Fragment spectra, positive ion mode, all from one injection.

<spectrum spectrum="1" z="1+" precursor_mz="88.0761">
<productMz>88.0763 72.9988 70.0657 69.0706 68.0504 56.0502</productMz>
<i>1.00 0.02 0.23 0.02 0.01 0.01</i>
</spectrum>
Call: Ion formula C4H10NO+; adduct and structure open. Eluted at 9.1 min. CE 30.
Chance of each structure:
- 0.28 Diethanolamine, OCCNCCO as [M+H-H2O]+
- 0.05 1,2-dimethylaziridin-2-ol, CN1CC1(C)O as [M+H]+
- 0.04 2-(1-Aziridinyl)ethanol, OCCN1CC1 as [M+H]+
- 0.63 something else
Peaks:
- 70.0657 = C4H8N+ loss of H2O
- 88.0763 = C4H10NO+ precursor

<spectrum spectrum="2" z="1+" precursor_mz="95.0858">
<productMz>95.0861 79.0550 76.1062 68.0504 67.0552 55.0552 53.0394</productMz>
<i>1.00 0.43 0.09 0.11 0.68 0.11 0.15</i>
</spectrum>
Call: Ion formula probably C7H11+. Eluted at 9.1 min. CE 30.
Peaks:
- 53.0394 = C4H5+ loss of C3H6
- 55.0552 = C4H7+ loss of C3H4
- 67.0552 = C5H7+ loss of C2H4
- 79.0550 = C6H7+ loss of CH4
- 95.0861 = C7H11+ precursor

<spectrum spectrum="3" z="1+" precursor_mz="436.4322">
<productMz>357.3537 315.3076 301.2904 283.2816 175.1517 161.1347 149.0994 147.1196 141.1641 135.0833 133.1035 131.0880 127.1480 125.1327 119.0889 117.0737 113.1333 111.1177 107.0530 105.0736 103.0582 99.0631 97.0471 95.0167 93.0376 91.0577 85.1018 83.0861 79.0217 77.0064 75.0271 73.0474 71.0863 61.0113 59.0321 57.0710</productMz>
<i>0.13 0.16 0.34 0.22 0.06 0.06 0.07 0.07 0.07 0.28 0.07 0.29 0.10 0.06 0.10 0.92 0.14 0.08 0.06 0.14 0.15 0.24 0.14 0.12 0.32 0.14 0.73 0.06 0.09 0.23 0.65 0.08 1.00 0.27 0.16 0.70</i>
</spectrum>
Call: Fragments with one fitting formula: 141.1641 C10H21+, 125.1327 C9H17+, 113.1333 C8H17+, 111.1177 C8H15+, 85.1018 C6H13+, 83.0861 C6H11+, 71.0863 C5H11+. Eluted at 9.1 min. CE 30.

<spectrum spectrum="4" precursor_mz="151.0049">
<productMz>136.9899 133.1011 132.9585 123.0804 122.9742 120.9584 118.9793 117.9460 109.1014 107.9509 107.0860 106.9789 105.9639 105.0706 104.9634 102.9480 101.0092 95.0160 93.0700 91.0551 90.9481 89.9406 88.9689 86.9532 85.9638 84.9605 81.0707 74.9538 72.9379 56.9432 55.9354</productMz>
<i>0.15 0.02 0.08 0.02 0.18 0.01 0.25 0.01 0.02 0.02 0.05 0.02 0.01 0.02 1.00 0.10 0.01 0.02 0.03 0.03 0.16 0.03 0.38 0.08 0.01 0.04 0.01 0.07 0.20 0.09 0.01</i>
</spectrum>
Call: Likely inorganic or metal-containing ion. Eluted at 9.1 min. CE 30.

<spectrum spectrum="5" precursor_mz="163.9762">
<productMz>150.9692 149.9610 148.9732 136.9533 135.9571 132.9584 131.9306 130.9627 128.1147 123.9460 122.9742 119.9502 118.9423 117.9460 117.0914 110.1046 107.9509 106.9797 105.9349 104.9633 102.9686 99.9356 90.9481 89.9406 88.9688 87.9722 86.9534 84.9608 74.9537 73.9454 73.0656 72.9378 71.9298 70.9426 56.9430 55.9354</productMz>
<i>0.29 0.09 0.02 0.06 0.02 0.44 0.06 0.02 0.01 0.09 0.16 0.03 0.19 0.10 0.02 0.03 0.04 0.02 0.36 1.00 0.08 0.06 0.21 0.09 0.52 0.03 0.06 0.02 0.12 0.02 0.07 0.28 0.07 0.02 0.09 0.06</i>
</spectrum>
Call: Likely inorganic or metal-containing ion. Eluted at 9.1 min. CE 30.

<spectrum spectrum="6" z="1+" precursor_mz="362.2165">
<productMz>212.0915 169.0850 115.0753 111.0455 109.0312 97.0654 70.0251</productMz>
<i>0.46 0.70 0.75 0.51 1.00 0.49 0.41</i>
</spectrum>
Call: Ion formula probably C17H32NO7+. This scan alone may not settle the call. Eluted at 9.1 min. CE 30.

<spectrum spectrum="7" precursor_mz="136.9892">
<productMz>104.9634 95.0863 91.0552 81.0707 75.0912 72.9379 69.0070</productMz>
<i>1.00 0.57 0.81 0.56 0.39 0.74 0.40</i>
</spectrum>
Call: Likely iron adduct ion: FeC2H9O3+. Eluted at 9.1 min. CE 30.

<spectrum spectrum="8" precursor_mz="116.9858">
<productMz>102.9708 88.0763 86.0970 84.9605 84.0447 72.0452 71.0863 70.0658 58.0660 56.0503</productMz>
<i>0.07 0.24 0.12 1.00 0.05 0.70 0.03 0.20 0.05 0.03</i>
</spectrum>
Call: Mass differences fit CH4O to 84.9605. Eluted at 9.1 min. CE 30.

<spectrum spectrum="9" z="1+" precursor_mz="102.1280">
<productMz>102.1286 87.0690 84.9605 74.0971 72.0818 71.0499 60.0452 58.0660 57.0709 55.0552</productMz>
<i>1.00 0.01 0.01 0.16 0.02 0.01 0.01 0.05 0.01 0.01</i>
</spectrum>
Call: Likely Triethylamine, CCN(CC)CC (C6H15N, [M+H]+). Class: Organonitrogen compounds. Eluted at 9.1 min. CE 30.
Chance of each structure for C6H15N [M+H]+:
- 0.77 Triethylamine, CCN(CC)CC
- 0.23 something else
Peaks:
- 55.0552 = C4H7+ loss of C2H9N
- 57.0709 = C4H9+ loss of C2H7N
- 58.0660 = C3H8N+ loss of C3H8
- 72.0818 = C4H10N+ loss of C2H6
- 74.0971 = C4H12N+ loss of C2H4
- 102.1286 = C6H16N+ precursor

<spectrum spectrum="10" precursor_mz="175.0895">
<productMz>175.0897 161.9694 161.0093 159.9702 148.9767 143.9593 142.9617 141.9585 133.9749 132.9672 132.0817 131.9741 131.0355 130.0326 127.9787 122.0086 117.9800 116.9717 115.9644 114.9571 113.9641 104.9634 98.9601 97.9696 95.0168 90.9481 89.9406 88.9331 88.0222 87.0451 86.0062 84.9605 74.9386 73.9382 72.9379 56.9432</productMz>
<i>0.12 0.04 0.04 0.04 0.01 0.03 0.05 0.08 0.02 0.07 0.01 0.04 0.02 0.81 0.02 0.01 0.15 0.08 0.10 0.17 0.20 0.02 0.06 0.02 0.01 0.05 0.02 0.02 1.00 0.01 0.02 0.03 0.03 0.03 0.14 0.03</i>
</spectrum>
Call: [M+H]+ of C7H14N2OS; best candidate, uncertain: N,N-dimethylmorpholine-4-carbothioamide, CN(C)C(=S)N1CCOCC1. Eluted at 9.1 min. CE 30.
Chance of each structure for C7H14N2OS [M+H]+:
- 0.54 N,N-dimethylmorpholine-4-carbothioamide, CN(C)C(=S)N1CCOCC1
- 0.46 something else
Peaks:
- 88.0222 = C3H6NS+ loss of C4H9NO
- 130.0326 = C5H8NOS+ loss of C2H7N
- 175.0897 = C7H15N2OS+ precursor

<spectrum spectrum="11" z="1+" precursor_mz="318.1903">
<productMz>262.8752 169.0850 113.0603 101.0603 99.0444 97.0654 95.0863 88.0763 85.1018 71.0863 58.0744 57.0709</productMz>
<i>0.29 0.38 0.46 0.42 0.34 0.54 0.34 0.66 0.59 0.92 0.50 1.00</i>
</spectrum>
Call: Ion formula C15H28NO6+; adduct and structure open. This scan alone may not settle the call. Eluted at 9.1 min. CE 30.
Peaks:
- 57.0709 = C4H9+
- 71.0863 = C5H11+
- 85.1018 = C6H13+
- 95.0863 = C7H11+
- 97.0654 = C6H9O+
- 99.0444 = C5H7O2+
- 101.0603 = C5H9O2+
- 113.0603 = C6H9O2+

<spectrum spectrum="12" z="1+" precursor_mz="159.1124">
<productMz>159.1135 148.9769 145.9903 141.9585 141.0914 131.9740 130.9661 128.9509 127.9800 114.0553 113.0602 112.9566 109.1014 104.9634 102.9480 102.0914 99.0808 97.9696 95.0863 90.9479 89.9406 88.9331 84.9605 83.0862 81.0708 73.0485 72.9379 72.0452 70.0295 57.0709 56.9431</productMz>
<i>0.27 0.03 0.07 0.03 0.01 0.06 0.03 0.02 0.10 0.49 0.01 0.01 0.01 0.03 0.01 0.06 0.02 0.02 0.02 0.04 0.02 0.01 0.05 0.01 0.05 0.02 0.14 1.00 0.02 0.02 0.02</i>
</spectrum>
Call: [M+H]+ of C7H14N2O2; best candidate, uncertain: N,N-dimethylmorpholine-4-carboxamide, CN(C)C(=O)N1CCOCC1. Eluted at 9.1 min. CE 30.
Chance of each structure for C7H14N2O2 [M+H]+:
- 0.55 N,N-dimethylmorpholine-4-carboxamide, CN(C)C(=O)N1CCOCC1
- 0.45 something else
Peaks:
- 72.0452 = C3H6NO+ loss of C4H9NO
- 81.0708 = C6H9+ loss of CH6N2O2
- 102.0914 = C5H12NO+ loss of C2H3NO
- 114.0553 = C5H8NO2+ loss of C2H7N
- 159.1135 = C7H15N2O2+ precursor

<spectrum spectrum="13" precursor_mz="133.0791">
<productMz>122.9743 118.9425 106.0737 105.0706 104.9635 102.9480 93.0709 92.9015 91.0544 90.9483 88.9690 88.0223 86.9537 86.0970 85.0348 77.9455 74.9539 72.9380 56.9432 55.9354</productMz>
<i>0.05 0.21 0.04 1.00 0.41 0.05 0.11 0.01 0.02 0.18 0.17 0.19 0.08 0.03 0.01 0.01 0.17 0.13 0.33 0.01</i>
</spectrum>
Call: Ion formula probably C5H13N2S+. Much of the strong signal is not assigned to this ion. Eluted at 9.1 min. CE 30.

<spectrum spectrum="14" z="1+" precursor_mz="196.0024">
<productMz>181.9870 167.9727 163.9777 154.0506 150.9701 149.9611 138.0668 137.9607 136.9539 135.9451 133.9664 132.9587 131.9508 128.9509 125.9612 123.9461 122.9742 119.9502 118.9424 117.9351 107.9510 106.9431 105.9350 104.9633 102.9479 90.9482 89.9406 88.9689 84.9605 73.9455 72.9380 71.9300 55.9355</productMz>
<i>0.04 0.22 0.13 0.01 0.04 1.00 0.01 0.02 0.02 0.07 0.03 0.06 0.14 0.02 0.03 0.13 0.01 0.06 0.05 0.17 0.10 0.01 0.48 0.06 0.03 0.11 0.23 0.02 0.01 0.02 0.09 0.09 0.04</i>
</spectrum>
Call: Likely inorganic or metal-containing ion. Eluted at 9.1 min. CE 30.

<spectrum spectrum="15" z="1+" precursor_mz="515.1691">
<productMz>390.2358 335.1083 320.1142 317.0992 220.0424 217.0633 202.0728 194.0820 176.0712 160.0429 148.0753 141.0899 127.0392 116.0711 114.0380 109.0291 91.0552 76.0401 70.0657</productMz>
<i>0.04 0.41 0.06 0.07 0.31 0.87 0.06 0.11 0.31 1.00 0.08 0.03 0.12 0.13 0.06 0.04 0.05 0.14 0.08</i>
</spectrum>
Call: Mass differences fit C6H12O6 to 335.1083. Fragments with one fitting formula: 127.0392 C6H7O3+, 116.0711 C5H10NO2+, 91.0552 C7H7+, 76.0401 C2H6NO2+, 70.0657 C4H8N+. Eluted at 9.2 min. CE 30.

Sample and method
Organism: Homo sapiens
Acquired on: Agilent 6545 QTOF
Sample: genotype: control (empty vector); material: breast cancer cells; strain: MDA-MB-231; extract: 80% methanol; chromatography: Reversed phase; Agilent InfityLab Poroshell 120 SB-C18 (100 x 2.1mm, 2.7um)
Title: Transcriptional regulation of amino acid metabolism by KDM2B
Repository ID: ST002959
